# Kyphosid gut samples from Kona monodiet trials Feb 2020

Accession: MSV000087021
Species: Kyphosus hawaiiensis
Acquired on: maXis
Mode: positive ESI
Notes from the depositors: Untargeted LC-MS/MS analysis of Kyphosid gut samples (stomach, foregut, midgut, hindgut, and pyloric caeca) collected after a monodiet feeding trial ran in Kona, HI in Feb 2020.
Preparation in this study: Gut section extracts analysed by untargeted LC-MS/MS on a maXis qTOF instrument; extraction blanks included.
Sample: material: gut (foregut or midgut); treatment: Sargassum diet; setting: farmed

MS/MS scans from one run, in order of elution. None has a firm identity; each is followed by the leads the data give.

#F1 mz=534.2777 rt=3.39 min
strong (>30%): 173.129 [C8H17N2O2+] 201.124 [C9H17N2O3+] 217.082 [C8H13N2O5+] 229.118 [C10H17N2O4+]
medium (5-30%): 86.095 102.057 106.049 [C3H8NO3+] 128.108 [C7H14NO+] 129.101 [C6H13N2O+] 143.120 157.138 159.075 173.094 174.130 175.121 183.114 185.093 [C8H13N2O3+] 185.129 199.071 [C8H11N2O4+] 199.181 [C11H23N2O+] 201.090 [C13H13O2+] 202.127 203.104 214.122 [C14H16NO+] 215.138 [C10H19N2O3+] 216.096 217.117 228.135 [C10H18N3O3+] 230.122 235.090 247.111 [C18H15O+] 258.142 300.193 [C14H26N3O4+] 312.157 316.154 334.161 [C13H24N3O7+]
Result: Best ion formula, uncertain: C22H40N5O10+.
Structure candidates for C22H39N5O10 [M+H]+, most likely first: 16% CC(C)C(NC(=O)C(CO)NC(=O)C(NC(=O)C(NC(=O)C(N)CCC(=O)O)C(C)C)C(C)O)C(=O)O; 5% CC(C)CC(N)C(=O)NC(C(=O)NC(CCC(=O)O)C(=O)NC(CO)C(=O)NC(CO)C(=O)O)C(C)C; 79% other

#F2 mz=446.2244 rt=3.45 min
strong (>30%): 86.096 [C5H12N+] 127.087 [C6H11N2O+] 169.097 [C8H13N2O2+] 186.125 187.109
medium (5-30%): 87.099 102.052 129.067 129.102 [C6H13N2O+] 141.102 [C7H13N2O+] 143.118 [C7H15N2O+] 152.070 [C8H10NO2+] 155.081 [C7H11N2O2+] 155.120 159.077 [C6H11N2O3+] 169.137 171.078 171.114 [C8H15N2O2+] 171.148 173.127 183.114 185.166 [C10H21N2O+] 189.085 197.094 197.128 [C10H17N2O2+] 200.140 201.124 203.102 [C8H15N2O4+] 214.119 [C9H16N3O3+] 215.136 217.083 217.119 [C9H17N2O4+] 228.133 [C10H18N3O3+] 229.154 [C11H21N2O3+] 231.099 233.149 [C10H21N2O4+]
Result: Likely formula C18H31N5O8 ([M+H]+, ion C18H32N5O8+). This scan alone may not settle the call.

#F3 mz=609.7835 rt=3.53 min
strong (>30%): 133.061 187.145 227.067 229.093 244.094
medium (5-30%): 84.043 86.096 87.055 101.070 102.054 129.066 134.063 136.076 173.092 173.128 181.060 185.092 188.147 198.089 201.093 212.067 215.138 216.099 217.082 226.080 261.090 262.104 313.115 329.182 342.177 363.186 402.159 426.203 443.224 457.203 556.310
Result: Fragments with one fitting formula: 136.076 C8H10NO+, 129.066 C5H9N2O2+, 101.070 C4H9N2O+, 87.055 C3H7N2O+, 86.096 C5H12N+, 84.043 C4H6NO+.
